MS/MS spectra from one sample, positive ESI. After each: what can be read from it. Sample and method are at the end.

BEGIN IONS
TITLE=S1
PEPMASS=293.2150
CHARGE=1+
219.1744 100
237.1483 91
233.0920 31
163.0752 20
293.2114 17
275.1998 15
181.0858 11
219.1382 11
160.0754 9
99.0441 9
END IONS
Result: No formula scored well. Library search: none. Elutes at 614 s.

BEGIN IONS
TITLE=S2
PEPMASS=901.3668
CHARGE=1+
281.0990 100 C12H18NaO6+
901.3677 96 C40H62NaO21+ (precursor)
195.0627 58 C8H12NaO4+
367.1364 52 C16H24NaO8+
453.1729 28 C20H30NaO10+
539.2096 17
299.1091 14 C12H20NaO7+
213.0733 12 C8H14NaO5+
385.1470 10 C16H26NaO9+
471.1837 10
END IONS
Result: [M+Na]+ of C40H62O21, probably CC(O)CC(=O)OC(C)CC(=O)OC(C)CC(=O)OC(C)CC(=O)OC(C)CC(=O)OC(C)CC(=O)OC(C)CC(=O)OC(C)CC(=O)OC(C)CC(=O)OC(C)CC(=O)O. Likely class: Carboxylic acids and derivatives. Elutes at 630 s.
Chance of each structure for C40H62O21 [M+Na]+: CC(O)CC(=O)OC(C)CC(=O)OC(C)CC(=O)OC(C)CC(=O)OC(C)CC(=O)OC(C)CC(=O)OC(C)CC(=O)OC(C)CC(=O)OC(C)CC(=O)OC(C)CC(=O)O (77%); not listed (23%)

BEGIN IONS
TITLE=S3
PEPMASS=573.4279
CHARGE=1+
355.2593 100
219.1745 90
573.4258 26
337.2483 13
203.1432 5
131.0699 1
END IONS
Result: Candidate ion formulas, none certain: C34H57N2O5+ (score 0.16, explains 100%). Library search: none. Elutes at 588 s.

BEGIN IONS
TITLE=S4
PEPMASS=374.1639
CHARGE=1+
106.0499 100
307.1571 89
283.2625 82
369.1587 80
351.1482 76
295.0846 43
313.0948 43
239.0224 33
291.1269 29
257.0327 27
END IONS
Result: By mass alone: 106.0499 C3H8NO3+. No formula scored well. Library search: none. Elutes at 610 s.

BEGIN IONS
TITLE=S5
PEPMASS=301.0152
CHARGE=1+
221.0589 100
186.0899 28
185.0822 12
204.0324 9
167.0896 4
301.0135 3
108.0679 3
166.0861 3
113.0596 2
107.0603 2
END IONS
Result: Losses from the precursor: SO3 to 221.0589. Candidate ion formulas, none certain: C10H10ClN4O3S+ (score 0.34, explains 80%). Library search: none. Elutes at 619 s.

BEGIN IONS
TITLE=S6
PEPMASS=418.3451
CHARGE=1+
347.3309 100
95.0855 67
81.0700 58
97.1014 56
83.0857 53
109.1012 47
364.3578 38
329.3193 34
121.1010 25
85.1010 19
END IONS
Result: By mass alone: 121.1010 C9H13+, 109.1012 C8H13+, 97.1014 C7H13+, 95.0855 C7H11+, 85.1010 C6H13+, 83.0857 C6H11+, 81.0700 C6H9+. No formula scored well. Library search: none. Elutes at 601 s.

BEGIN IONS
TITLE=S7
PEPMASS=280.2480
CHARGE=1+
89.0597 100
151.0965 65 C6H15O4+
133.0859 31
263.2216 29 C14H31O4+ loss of NH3
95.0855 7 C7H11+
81.0699 7 C6H9+
107.0702 6 C4H11O3+
109.1011 6 C8H13+
201.1849 4 C12H25O2+ loss of C2H9NO2
82.0733 4
END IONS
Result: [M+NH4]+ of C14H30O4; a weak lead is 2-[2-(2-octoxyethoxy)ethoxy]ethanol, CCCCCCCCOCCOCCOCCO or something close to it. Likely class: Organooxygen compounds. Elutes at 634 s.
Chance of each structure for C14H30O4 [M+NH4]+: 2-[2-(2-octoxyethoxy)ethoxy]ethanol, CCCCCCCCOCCOCCOCCO (43%); not listed (57%)

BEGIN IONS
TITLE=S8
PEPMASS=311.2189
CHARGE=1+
311.2190 100 C16H32NaO4+ (precursor)
275.2002 36
293.2104 27 C16H30NaO3+ loss of H2O
95.0855 23 C7H11+
81.0701 22 C6H9+
109.1012 21 C8H13+
107.0856 19 C8H11+
270.2778 17
121.1013 17 C9H13+
93.0699 14 C7H9+
END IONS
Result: Best ion formula, uncertain: C16H32NaO4+. The call may need more than this one scan. Elutes at 613 s.

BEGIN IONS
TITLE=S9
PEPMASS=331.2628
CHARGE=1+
331.2626 100 C22H35O2+ (precursor)
121.1011 32 C9H13+
135.1167 32 C10H15+
81.0700 29 C6H9+
95.0854 29 C7H11+
147.1167 23 C11H15+
175.1481 23 C13H19+
133.1010 22 C10H13+
161.1325 22 C12H17+
107.0854 19 C8H11+
END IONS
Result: Tentatively the lipid FA 22:4;O (C22H36O3, [M+H-H2O]+). Elutes at 646 s.

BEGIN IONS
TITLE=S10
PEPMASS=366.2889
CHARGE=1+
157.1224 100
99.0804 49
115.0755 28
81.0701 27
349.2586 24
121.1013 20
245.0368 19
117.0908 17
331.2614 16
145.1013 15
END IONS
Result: By mass alone: 157.1224 C9H17O2+, 145.1013 C11H13+, 121.1013 C9H13+, 115.0755 C6H11O2+, 81.0701 C6H9+. No formula scored well. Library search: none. Elutes at 579 s.

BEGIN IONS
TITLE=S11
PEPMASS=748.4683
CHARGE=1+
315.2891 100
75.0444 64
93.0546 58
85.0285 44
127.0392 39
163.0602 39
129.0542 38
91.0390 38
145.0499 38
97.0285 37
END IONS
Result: By mass alone: 127.0392 C6H7O3+, 97.0285 C5H5O2+, 93.0546 C3H9O3+, 91.0390 C3H7O3+, 85.0285 C4H5O2+, 75.0444 C3H7O2+. Candidate ion formulas, none certain: C34H70NO16+ (score 0.37, explains 95%). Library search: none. Elutes at 642 s.

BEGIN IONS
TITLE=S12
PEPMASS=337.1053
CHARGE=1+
337.1043 100 C18H18NaO5+ (precursor)
81.0700 3 C6H9+
319.1906 3
95.0851 2 C7H11+
93.0697 2 C7H9+
107.0857 2 C8H11+
147.1170 2 C11H15+
119.0862 2 C9H11+
121.1009 2 C9H13+
333.9215 2
END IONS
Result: Best ion formula, uncertain: C18H18NaO5+. This scan alone may not settle the call. Elutes at 598 s.

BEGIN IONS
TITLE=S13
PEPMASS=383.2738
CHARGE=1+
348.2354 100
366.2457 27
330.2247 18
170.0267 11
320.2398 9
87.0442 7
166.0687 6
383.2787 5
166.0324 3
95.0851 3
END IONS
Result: By mass alone: 87.0442 C4H7O2+. Candidate ion formulas, none certain: C21H39N2O2S+ (score 0.17, explains 94%). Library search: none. Elutes at 601 s.

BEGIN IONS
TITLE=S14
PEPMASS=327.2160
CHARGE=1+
291.1947 100 C18H27O3+ loss of 2 H2O
273.1846 71 C18H25O2+ loss of 3 H2O
310.3094 52
121.1010 44 C9H13+
263.2003 33 C17H27O2+ loss of CH2O2 + H2O
207.1017 32
95.0855 25 C7H11+
135.1168 24 C10H15+
255.1740 23 C18H23O+ loss of H8O4
93.0699 20 C7H9+
END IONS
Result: C18H31O5+; most likely C18H30O5 as [M+H]+. No structure assigned. Elutes at 607 s.

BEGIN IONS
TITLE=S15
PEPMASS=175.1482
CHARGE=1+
175.1481 100 C13H19+ (precursor)
151.9397 46
133.1011 35 C10H13+ loss of C3H6
119.0856 28 C9H11+ loss of C4H8
147.1168 18 C11H15+ loss of C2H4
105.0699 18 C8H9+ loss of C5H10
133.9295 15
91.0543 14 C7H7+ loss of C6H12
93.0700 13 C7H9+ loss of C6H10
81.0699 12 C6H9+ loss of C7H10
END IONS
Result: Composition C13H19+; not identified further. Elutes at 586 s.

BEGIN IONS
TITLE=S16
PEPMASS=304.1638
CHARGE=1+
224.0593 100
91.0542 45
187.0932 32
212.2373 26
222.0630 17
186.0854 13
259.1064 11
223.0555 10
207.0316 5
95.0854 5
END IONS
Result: Losses from the precursor: C2H7N to 259.1064. By mass alone: 91.0542 C7H7+. Possible markers: 91.0542 (benzyl or tropylium). No formula scored well. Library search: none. Elutes at 583 s.

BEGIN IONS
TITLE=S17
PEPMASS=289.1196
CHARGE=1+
233.0575 100 C11H14KO3+ loss of C4H8
215.0469 32 C11H12KO2+ loss of C4H10O
289.1194 25 C15H22KO3+ (precursor)
85.0649 23 C5H9O+
271.2048 5
271.1092 4 C15H20KO2+ loss of H2O
145.0413 4 C8H10K+
215.1429 4
130.9893 3
117.0101 3
END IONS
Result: Best ion formula, uncertain: C15H22KO3+. This ion alone may not settle the call. Elutes at 639 s.

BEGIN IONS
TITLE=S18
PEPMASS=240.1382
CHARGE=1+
91.0542 100 C7H7+
240.1383 41 C16H18NO+ (precursor)
130.1590 34
111.0440 32
181.1012 22 C14H13+ loss of C2H5NO
120.0808 20 C8H10N+
166.0868 15
122.0599 8 C7H8NO+
106.0652 4 C7H8N+
198.1850 4
END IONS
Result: Tentatively N,N-dibenzylacetamide, CC(=O)N(Cc1ccccc1)Cc1ccccc1 (C16H17NO, [M+H]+). Likely class: Benzene and substituted derivatives. Elutes at 617 s.
Chance of each structure for C16H17NO [M+H]+: N,N-dibenzylacetamide, CC(=O)N(Cc1ccccc1)Cc1ccccc1 (55%); not listed (45%)

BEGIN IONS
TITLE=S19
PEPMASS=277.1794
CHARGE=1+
235.1692 100 C15H23O2+ loss of C2H2O
277.1794 90 C17H25O3+ (precursor)
179.1066 12 C11H15O2+ loss of C6H10O
219.1381 2
177.1273 1
END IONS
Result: C17H25O3+; most likely C17H24O3 as [M+H]+. No structure assigned. Elutes at 609 s.
Chance of each structure for C17H24O3 [M+H]+: (3,6-ditert-butyl-2-formylphenyl) acetate, CC(=O)Oc1c(C(C)(C)C)ccc(C(C)(C)C)c1C=O (9%); (2,6-ditert-butyl-4-formylphenyl) acetate, CC(=O)Oc1c(C(C)(C)C)cc(C=O)cc1C(C)(C)C (4%); CC(=O)OC=C1C=C(C(C)(C)C)C(=O)C(C(C)(C)C)=C1 (3%); not listed (84%)

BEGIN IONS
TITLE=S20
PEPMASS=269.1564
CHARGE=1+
269.1566 100 C15H25O2S+ (precursor)
213.0943 18 C11H17O2S+ loss of C4H8
191.1430 12 C13H19O+ loss of C2H6OS
252.1541 8 C15H24OS+•
127.1117 5 C8H15O+
254.1333 4 C14H22O2S+•
251.2005 3
233.1900 2
153.0910 2 C9H13O2+
237.1305 2 C14H21OS+ loss of CH4O
END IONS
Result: Tentatively 2,6-ditert-butyl-4-methylsulfinylphenol, CS(=O)c1cc(C(C)(C)C)c(O)c(C(C)(C)C)c1 (C15H24O2S, [M+H]+). Elutes at 617 s.
Chance of each structure for C15H24O2S [M+H]+: 2,6-ditert-butyl-4-methylsulfinylphenol, CS(=O)c1cc(C(C)(C)C)c(O)c(C(C)(C)C)c1 (59%); not listed (41%)

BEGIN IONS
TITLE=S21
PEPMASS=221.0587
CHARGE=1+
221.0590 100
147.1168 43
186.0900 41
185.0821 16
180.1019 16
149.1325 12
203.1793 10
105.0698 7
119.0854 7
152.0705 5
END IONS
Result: C10H10ClN4+; most likely C10H9ClN4 as [M+H]+. No structure assigned. Elutes at 594 s.

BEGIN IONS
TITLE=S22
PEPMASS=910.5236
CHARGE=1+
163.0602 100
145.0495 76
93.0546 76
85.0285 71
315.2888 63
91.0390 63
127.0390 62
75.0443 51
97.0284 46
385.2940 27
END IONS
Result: By mass alone: 127.0390 C6H7O3+, 97.0284 C5H5O2+, 93.0546 C3H9O3+, 91.0390 C3H7O3+, 85.0285 C4H5O2+, 75.0443 C3H7O2+. No formula scored well. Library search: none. Elutes at 615 s.

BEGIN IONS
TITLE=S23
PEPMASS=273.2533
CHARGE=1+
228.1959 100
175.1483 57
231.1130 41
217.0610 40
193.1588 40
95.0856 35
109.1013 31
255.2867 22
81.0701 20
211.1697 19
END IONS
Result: Losses from the precursor: C2H7N to 228.1959. No formula scored well. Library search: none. Elutes at 579 s.

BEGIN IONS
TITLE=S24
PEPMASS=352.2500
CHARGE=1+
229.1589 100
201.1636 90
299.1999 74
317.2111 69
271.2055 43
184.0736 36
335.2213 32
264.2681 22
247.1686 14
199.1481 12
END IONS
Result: No formula scored well. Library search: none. Elutes at 604 s.

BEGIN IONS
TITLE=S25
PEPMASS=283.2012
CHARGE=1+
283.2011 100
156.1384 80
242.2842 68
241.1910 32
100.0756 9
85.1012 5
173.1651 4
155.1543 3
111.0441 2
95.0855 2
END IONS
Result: Losses from the precursor: C2H2O to 241.1910. By mass alone: 156.1384 C9H18NO+, 85.1012 C6H13+. No formula scored well. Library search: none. Elutes at 576 s.

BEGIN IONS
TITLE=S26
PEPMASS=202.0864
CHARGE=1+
160.0758 100 C10H10NO+ loss of C2H2O
202.0867 12 C12H12NO2+ (precursor)
118.0651 11 C8H8N+ loss of C4H4O2
128.9508 7
146.9616 4
78.9241 3
186.2053 2
121.9327 2
END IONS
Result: C12H12NO2+; most likely C12H11NO2 as [M+H]+. No structure assigned. Elutes at 606 s.
Chance of each structure for C12H11NO2 [M+H]+: CC(=O)Nc1cccc2ccc(O)cc12 (14%); 1-(3-acetyl-1H-indol-6-yl)ethanone, CC(=O)c1ccc2c(C(C)=O)c[nH]c2c1 (3%); (3-methylisoquinolin-1-yl) acetate, CC(=O)Oc1nc(C)cc2ccccc12 (3%); not listed (80%)

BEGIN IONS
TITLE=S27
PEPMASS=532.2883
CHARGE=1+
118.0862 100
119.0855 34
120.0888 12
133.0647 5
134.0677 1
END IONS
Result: By mass alone: 119.0855 C9H11+, 118.0862 C5H12NO2+. No formula scored well. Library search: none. Elutes at 629 s.

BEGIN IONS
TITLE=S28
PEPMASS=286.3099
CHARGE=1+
286.3096 100 C18H40NO+ (precursor)
240.2685 70 C16H34N+ loss of C2H6O
268.2993 19 C18H38N+ loss of H2O
268.1985 8
250.1879 7
269.1747 6
153.0909 4
97.1011 4 C7H13+
90.0550 4
250.0884 3
END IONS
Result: C18H40NO+; most likely C18H39NO as [M+H]+. No structure assigned. Elutes at 609 s.

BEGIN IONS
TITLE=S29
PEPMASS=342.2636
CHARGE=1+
219.1744 100
279.2313 68 C18H31O2+ loss of CH5NO2
95.0855 25 C7H11+
289.1793 21
261.2209 20 C18H29O+ loss of CH7NO3
233.2260 20 C17H29+
135.1167 20 C10H15+
81.0699 19 C6H9+
109.1010 19 C8H13+
121.1011 18 C9H13+
END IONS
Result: Composition C19H36NO4+; not identified further. Elutes at 641 s.

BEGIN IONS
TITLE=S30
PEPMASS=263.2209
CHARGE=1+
89.0597 100
151.0965 19 C6H15O4+ from *OCCOCCOCCO
81.0702 16 C6H9+
133.0857 14
95.0859 13 C7H11+
109.1012 12 C8H13+
107.0854 7 C8H11+
133.1013 6 C10H13+
123.0806 6 C8H11O+
245.1909 5
END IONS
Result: [M+H]+ of C14H30O4, probably 2-[2-(2-octoxyethoxy)ethoxy]ethanol, CCCCCCCCOCCOCCOCCO. Likely class: Organooxygen compounds. Elutes at 634 s.
Chance of each structure for C14H30O4 [M+H]+: 2-[2-(2-octoxyethoxy)ethoxy]ethanol, CCCCCCCCOCCOCCOCCO (72%); 2-[2-[2-(2-ethylhexoxy)ethoxy]ethoxy]ethanol, CCCCC(CC)COCCOCCOCCO (3%); not listed (25%)
